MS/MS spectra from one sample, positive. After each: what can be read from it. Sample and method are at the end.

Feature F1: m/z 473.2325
(57.0337, 3) | (58.0653, 3)
(59.0731, 3) | (60.0810, 14) [C3H10N+]
(70.0653, 5) [C4H8N+] | (76.0215, 3)
(79.0543, 14) [C6H7+] | (81.0699, 4) [C6H9+]
(84.0809, 14) [C5H10N+] | (85.0285, 100) [C4H5O2+]
(86.0965, 7) [C5H12N+] | (93.0700, 11) [C7H9+]
(107.0490, 2) | (107.0858, 7) [C8H11+]
(121.1013, 8) [C9H13+] | (122.0273, 7) [C3H8NO2S+]
(130.0865, 7) [C6H12NO2+] | (144.1021, 9) [C7H14NO2+]
(149.0962, 4) | (164.0379, 4) [C5H10NO3S+]
(251.1279, 15) [C14H19O4+] | (473.2314, 73) [C22H37N2O7S+ (precursor)]
Call: Best ion formula, uncertain: C22H37N2O7S+. A better scan would help confirm this. (p = 0.76). RT 4.5 min.

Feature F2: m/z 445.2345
(72.0808, 66) [C4H10N+] | (122.0364, 2)
(137.0598, 100) [C8H9O2+] | (179.0704, 14) [C10H11O3+]
(249.1596, 3) | (250.1437, 50) [C14H20NO3+]
(267.1703, 38) [C14H23N2O3+] | (445.2332, 34) [C24H33N2O6+ (precursor)]
Call: Tentatively JBIR-94, COc1cc(CCC(=O)NCCCCNC(=O)CCc2ccc(O)c(OC)c2)ccc1O (C24H32N2O6, [M+H]+). Likely class: Phenols. (p = 0.69). RT 4.5 min.
Ranked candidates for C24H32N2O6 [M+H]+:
  JBIR-94, COc1cc(CCC(=O)NCCCCNC(=O)CCc2ccc(O)c(OC)c2)ccc1O 69%
  other 31%

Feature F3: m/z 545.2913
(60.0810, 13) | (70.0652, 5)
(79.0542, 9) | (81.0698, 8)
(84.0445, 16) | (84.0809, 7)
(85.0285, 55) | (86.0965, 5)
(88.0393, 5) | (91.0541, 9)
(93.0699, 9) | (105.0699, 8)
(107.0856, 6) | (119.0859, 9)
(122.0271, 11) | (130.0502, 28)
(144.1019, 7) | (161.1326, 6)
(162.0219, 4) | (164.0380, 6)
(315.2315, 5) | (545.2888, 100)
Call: By mass alone: 161.1326 C12H17+, 144.1019 C7H14NO2+, 130.0502 C5H8NO3+, 119.0859 C9H11+, 107.0856 C8H11+, 105.0699 C8H9+, 93.0699 C7H9+, 91.0541 C7H7+, 88.0393 C3H6NO2+, 86.0965 C5H12N+, 85.0285 C4H5O2+, 84.0809 C5H10N+, 84.0445 C4H6NO+, 81.0698 C6H9+, 79.0542 C6H7+, 70.0652 C4H8N+, 60.0810 C3H10N+. No confident formula. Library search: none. RT 4.5 min.

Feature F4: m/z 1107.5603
(61.0286, 25) [C2H5O2+] | (73.0284, 24) [C3H5O2+]
(81.0699, 26) [C6H9+] | (85.0285, 72) [C4H5O2+]
(91.0391, 27) [C3H7O3+] | (95.0128, 20) [C5H3O2+]
(95.0856, 50) [C7H11+] | (97.0285, 38) [C5H5O2+]
(107.0856, 32) [C8H11+] | (109.1013, 31) [C8H13+]
(119.0856, 28) [C9H11+] | (121.1013, 30) [C9H13+]
(133.1013, 30) [C10H13+] | (135.1170, 22) [C10H15+]
(141.0184, 68) [C6H5O4+] | (145.0497, 26) [C6H9O4+]
(145.1013, 19) [C11H13+] | (147.1168, 23) [C11H15+]
(149.1326, 22) [C11H17+] | (163.0602, 35) [C6H11O5+]
(421.3463, 79) [C30H45O+] | (439.3569, 100) [C30H47O2+]
Call: [M+H]+ of C53H86O24; a weak lead is CC1(C)CC2C3=CCC4C5(C)CCC(OC6OC(C(=O)O)C(O)C(O)C6OC6OC(CO)C(O)C(O)C6OC6OC(CO)C(O)C(O)C6O)C(C)(CO)C5CCC4(C)C3(C)CCC2(C)C(OC2OCC(O)C(O)C2O)C1O or something close to it. (p = 0.53). RT 4.5 min.
Ranked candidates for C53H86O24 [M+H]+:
  Soyasaponin A2, CC1(C)CC2C3=CCC4C5(C)CCC(OC6OC(C(=O)O)C(O)C(O)C6OC6OC(CO)C(O)C(O)C6O)C(C)(CO)C5CCC4(C)C3(C)CCC2(C)C(OC2OCC(O)C(OC3OC(CO)C(O)C(O)C3O)C2O)C1O 30%
  CC1(C)CC2C3=CCC4C5(C)CCC(OC6OC(C(=O)O)C(O)C(O)C6OC6OC(CO)C(O)C(O)C6O)C(C)(CO)C5CCC4(C)C3(C)CCC2(C)C(OC2OCC(O)C(O)C2OC2OC(CO)C(O)C(O)C2O)C1O 12%
  CC1(C)CC2C3=CCC4C5(C)CCC(OC6OC(C(=O)O)C(O)C(O)C6OC6OC(CO)C(O)C(O)C6OC6OC(CO)C(O)C(O)C6O)C(C)(CO)C5CCC4(C)C3(C)CCC2(C)C(OC2OCC(O)C(O)C2O)C1O 6%
  CC1(C)CC(O)C2(CO)C(O)CC3(C)C(=CCC4C5(C)CCC(OC6OC(C(=O)O)C(O)C(OC7OCC(O)C(O)C7OC7OC(CO)C(O)C(O)C7O)C6OC6OC(CO)C(O)C(O)C6O)C(C)(C)C5CCC43C)C2C1 6%
  other 46%

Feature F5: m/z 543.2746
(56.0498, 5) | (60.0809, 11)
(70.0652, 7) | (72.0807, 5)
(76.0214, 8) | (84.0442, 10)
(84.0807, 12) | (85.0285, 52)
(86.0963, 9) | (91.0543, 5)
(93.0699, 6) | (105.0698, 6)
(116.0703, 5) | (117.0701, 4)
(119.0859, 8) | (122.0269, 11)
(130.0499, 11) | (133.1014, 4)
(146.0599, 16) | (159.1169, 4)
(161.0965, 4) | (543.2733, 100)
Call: Candidate ion formulas, none certain: C26H43N2O8S+ (score 0.54, explains 100%). Assuming C26H43N2O8S+: fragments: 161.0965 C11H13O+, 159.1169 C12H15+, 146.0599 C9H8NO+, 133.1014 C10H13+, 130.0499 C5H8NO3+, 122.0269 C3H8NO2S+, 119.0859 C9H11+, 117.0701 C9H9+, 116.0703 C5H10NO2+, 105.0698 C8H9+, 93.0699 C7H9+, 91.0543 C7H7+, 86.0963 C5H12N+, 85.0285 C4H5O2+, 84.0807 C5H10N+, 84.0442 C4H6NO+, 76.0214 C2H6NS+, 72.0807 C4H10N+, 70.0652 C4H8N+, 60.0809 C3H10N+, 56.0498 C3H6N+. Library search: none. RT 4.5 min.

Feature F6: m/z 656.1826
(70.0652, 6) | (72.0809, 2)
(84.0808, 4) | (86.0965, 3)
(91.0543, 19) [C7H7+] | (119.0494, 28) [C8H7O+]
(147.0442, 27) [C9H7O2+] | (157.0399, 3)
(175.0393, 55) [C10H7O3+] | (181.0496, 12) [C9H9O4+]
(207.0654, 100) [C11H11O4+]
Call: Ion C28H34NO17+, likely [M+NH4]+ of C28H30O17; structure open. Likely class: Organooxygen compounds. (p = 0.76). RT 4.5 min.

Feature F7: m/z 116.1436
(70.0652, 17) | (72.0808, 2) [C4H10N+ loss of C3H8]
(74.0965, 45) [C4H12N+ loss of C3H6] | (98.0966, 2)
(116.1435, 100) [C7H18N+ (precursor)]
Call: Ion C7H18N+, likely [M+H]+ of C7H17N; structure open. Likely class: Organonitrogen compounds. (p = 0.88). RT 4.5 min.
Ranked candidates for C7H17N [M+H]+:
  Butylisopropylamine, CCCCNC(C)C 17%
  methanidyl(dipropyl)azanium, [CH2-][NH+](CCC)CCC 3%
  other 80%

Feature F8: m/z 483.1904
(69.0699, 3) [C5H9+] | (70.0655, 14) [C4H8N+]
(70.0685, 2) | (79.0541, 2) [C6H7+]
(81.0700, 5) [C6H9+] | (84.0807, 12) [C5H10N+]
(86.0965, 9) [C5H12N+] | (91.0538, 3) [C7H7+]
(95.0488, 4) [C6H7O+] | (107.0496, 3) [C7H7O+]
(130.0500, 3) [C5H8NO3+] | (137.0601, 3) [C8H9O2+]
(151.0382, 3) [C8H7O3+] | (163.8748, 3)
(412.1192, 3) | (483.1891, 100) [C24H32KN2O6+ (precursor)]
Call: Best ion formula, uncertain: C24H32KN2O6+. This ion alone may not settle the call. (p = 0.53). RT 4.5 min.

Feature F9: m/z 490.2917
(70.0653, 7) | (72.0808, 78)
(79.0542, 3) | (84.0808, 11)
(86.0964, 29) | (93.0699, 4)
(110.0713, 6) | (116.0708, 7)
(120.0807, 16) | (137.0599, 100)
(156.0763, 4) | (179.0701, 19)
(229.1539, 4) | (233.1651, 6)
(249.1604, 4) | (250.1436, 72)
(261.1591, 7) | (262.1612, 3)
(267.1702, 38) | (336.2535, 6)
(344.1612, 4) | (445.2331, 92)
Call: Mass differences fit C2H7N to 445.2331. By mass alone: 120.0807 C8H10N+, 116.0708 C5H10NO2+, 110.0713 C5H8N3+, 86.0964 C5H12N+, 84.0808 C5H10N+, 72.0808 C4H10N+, 70.0653 C4H8N+. Candidate ion formulas, none certain: C26H40N3O6+ (score 0.45, explains 100%). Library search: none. RT 4.6 min.

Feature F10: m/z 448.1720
(72.0808, 31) [C4H10N+] | (73.0842, 8)
(84.0808, 7) [C5H10N+] | (91.0544, 11) [C7H7+]
(125.0472, 11) [C6H7NO2+•] | (137.0600, 30) [C8H9O2+]
(138.0633, 19) | (139.0654, 9)
(140.0706, 11) [C7H10NO2+] | (168.0657, 9) [C8H10NO3+]
(172.1124, 19) [C12H14N+] | (200.1071, 11) [C13H14NO+]
(210.0908, 7) [C14H12NO+] | (228.1019, 100) [C14H14NO2+]
(251.1471, 11) | (252.1484, 9)
(268.1731, 9) | (269.1743, 9)
(315.1339, 44) | (325.1184, 18)
(343.1287, 9) | (412.1496, 40)
Call: Best ion formula, uncertain: C24H27NNaO6+. This ion alone may not settle the call. (p = 0.76). RT 4.6 min.

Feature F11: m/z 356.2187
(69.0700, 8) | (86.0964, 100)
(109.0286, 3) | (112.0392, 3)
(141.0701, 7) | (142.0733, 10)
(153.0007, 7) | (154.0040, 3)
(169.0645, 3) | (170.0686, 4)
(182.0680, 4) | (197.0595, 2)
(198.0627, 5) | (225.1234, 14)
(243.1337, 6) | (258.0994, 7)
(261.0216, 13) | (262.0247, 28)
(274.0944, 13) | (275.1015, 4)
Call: By mass alone: 141.0701 C11H9+, 86.0964 C5H12N+, 69.0700 C5H9+. No confident formula. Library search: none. RT 4.6 min.

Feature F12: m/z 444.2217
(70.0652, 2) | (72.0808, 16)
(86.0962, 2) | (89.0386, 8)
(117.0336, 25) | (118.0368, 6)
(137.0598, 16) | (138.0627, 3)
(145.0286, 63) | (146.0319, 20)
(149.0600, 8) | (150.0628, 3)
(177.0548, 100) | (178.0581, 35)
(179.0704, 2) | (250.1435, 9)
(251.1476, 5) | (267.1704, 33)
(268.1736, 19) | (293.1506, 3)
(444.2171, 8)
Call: Ion formula C24H31N2O6+; adduct and structure open. Likely class: Cinnamic acids and derivatives. The selected precursor is its M+1 isotope peak. (p = 0.96). RT 4.6 min.

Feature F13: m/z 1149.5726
(61.0287, 12) [C2H5O2+] | (69.0335, 24) [C4H5O+]
(70.0652, 6) | (85.0285, 100) [C4H5O2+]
(95.0128, 10) [C5H3O2+] | (95.0856, 7) [C7H11+]
(97.0285, 40) [C5H5O2+] | (107.0855, 9) [C8H11+]
(109.0287, 24) [C6H5O2+] | (109.1014, 7) [C8H13+]
(115.0392, 8) [C5H7O3+] | (127.0391, 42) [C6H7O3+]
(141.0182, 22) [C6H5O4+] | (145.0498, 19) [C6H9O4+]
(149.1327, 6) [C11H17+] | (157.0497, 12) [C7H9O4+]
(175.0602, 45) [C7H11O5+] | (205.0712, 40) [C8H13O6+]
(337.1122, 6) [C13H21O10+] | (421.3463, 11) [C30H45O+]
(439.3557, 15) [C30H47O2+] | (457.3676, 8) [C30H49O3+]
Call: [M+H]+ of C55H88O25; a weak lead is CC(=O)OC1CC(C)(C)CC2C3=CCC4C5(C)CCC(OC6OC(C(=O)O)C(O)C(OC7OCC(O)C(O)C7OC7OC(CO)C(O)C(O)C7O)C6OC6OC(CO)C(O)C(O)C6O)C(C)(C)C5CCC4(C)C3(C)CC(O)C12CO or something close to it. (p = 0.51). RT 4.6 min.

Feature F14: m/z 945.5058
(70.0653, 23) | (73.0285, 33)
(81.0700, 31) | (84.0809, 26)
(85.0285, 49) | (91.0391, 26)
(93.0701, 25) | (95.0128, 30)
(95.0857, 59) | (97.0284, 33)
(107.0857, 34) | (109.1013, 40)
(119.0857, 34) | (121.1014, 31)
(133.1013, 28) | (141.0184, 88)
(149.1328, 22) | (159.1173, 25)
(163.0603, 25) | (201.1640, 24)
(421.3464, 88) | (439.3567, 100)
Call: By mass alone: 163.0603 C6H11O5+, 159.1173 C12H15+, 149.1328 C11H17+, 141.0184 C6H5O4+, 133.1013 C10H13+, 121.1014 C9H13+, 119.0857 C9H11+, 109.1013 C8H13+, 107.0857 C8H11+, 97.0284 C5H5O2+, 95.0857 C7H11+, 95.0128 C5H3O2+, 93.0701 C7H9+, 91.0391 C3H7O3+, 85.0285 C4H5O2+, 84.0809 C5H10N+, 81.0700 C6H9+, 73.0285 C3H5O2+, 70.0653 C4H8N+. No confident formula. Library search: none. RT 4.6 min.

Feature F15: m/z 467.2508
(70.0652, 10) [C4H8N+] | (82.0652, 20) [C5H8N+]
(84.0809, 77) [C5H10N+] | (86.0962, 6) [C5H12N+]
(110.0713, 7) [C5H8N3+] | (126.0914, 6) [C7H12NO+]
(128.0705, 12) [C6H10NO2+] | (130.0864, 9) [C6H12NO2+]
(148.1121, 30) [C10H14N+] | (175.1225, 7) [C11H15N2+]
(191.1182, 20) [C11H15N2O+] | (192.1019, 6) [C11H14NO2+]
(193.1335, 14) [C11H17N2O+] | (257.1654, 11) [C16H21N2O+]
(274.1901, 9) | (297.1452, 15) [C14H21N2O5+]
(320.1964, 18) [C17H26N3O3+] | (362.2072, 49) [C19H28N3O4+]
(421.2440, 6) [C21H33N4O5+ loss of CH2O2] | (425.2387, 18) [C20H33N4O6+ loss of C2H2O]
(449.2382, 16) [C22H33N4O6+ loss of H2O] | (467.2492, 100) [C22H35N4O7+ (precursor)]
Call: Ion C22H35N4O7+, likely [M+H]+ of C22H34N4O7; structure open. Likely class: Carboxylic acids and derivatives. (p = 0.74). RT 4.6 min.

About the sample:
Organism: Mus musculus
MS platform: Q Exactive
This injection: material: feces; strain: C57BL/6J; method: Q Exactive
Data set: Hyperglycemic Gut Antibiotic Resilience
Keywords: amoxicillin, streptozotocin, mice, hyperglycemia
